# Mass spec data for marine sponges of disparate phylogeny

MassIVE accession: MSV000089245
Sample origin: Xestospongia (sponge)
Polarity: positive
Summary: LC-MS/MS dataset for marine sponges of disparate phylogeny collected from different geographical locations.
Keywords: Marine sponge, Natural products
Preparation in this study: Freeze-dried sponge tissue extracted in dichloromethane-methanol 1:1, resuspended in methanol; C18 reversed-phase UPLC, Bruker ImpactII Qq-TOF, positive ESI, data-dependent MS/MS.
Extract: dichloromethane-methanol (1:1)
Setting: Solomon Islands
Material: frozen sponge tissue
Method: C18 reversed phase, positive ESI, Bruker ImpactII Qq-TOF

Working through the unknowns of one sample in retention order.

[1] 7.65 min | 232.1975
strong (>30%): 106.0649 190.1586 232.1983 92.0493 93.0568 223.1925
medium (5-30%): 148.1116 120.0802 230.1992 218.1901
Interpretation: Unknown.

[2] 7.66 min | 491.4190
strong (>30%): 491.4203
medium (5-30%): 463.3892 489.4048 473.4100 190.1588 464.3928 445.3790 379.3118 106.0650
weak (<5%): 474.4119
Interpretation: Losses from the precursor: H2O to 473.4100, C2H4 to 463.3892, C2H6O to 445.3790. Tentative formulas, best first: C30H55N2O3+ (76% of fragment height). If right, neutral C30H54N2O3, [M+H]+. Under C30H55N2O3+: fragment formulas: 473.4100 C30H53N2O2+, 463.3892 C28H51N2O3+, 445.3790 C28H49N2O2+, 106.0650 C7H8N+.

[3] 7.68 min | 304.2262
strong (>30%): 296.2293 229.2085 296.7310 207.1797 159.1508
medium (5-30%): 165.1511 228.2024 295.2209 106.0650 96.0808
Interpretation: Fragments with one fitting formula: 106.0650 C7H8N+, 96.0808 C6H10N+.

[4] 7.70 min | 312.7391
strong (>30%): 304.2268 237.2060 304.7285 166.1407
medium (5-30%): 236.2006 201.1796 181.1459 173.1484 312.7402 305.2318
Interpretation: Not annotated.

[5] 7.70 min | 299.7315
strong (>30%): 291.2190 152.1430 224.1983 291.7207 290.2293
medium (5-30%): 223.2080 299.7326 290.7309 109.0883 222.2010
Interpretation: Not annotated.

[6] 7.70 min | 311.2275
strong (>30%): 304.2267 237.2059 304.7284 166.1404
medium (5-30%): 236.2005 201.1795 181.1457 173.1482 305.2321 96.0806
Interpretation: Fragments with one fitting formula: 96.0806 C6H10N+.

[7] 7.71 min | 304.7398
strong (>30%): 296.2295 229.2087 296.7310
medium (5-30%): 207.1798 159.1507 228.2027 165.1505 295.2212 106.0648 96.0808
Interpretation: Fragments with one fitting formula: 96.0808 C6H10N+.

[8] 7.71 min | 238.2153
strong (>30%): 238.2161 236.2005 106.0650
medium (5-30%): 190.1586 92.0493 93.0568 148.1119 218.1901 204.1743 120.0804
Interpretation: Tentative formulas, best first: C15H28NO+ (73% of fragment height). If right, neutral C15H27NO, [M+H]+. Under C15H28NO+: fragment formulas: 204.1743 C14H22N+, 106.0650 C7H8N+, 92.0493 C6H6N+.
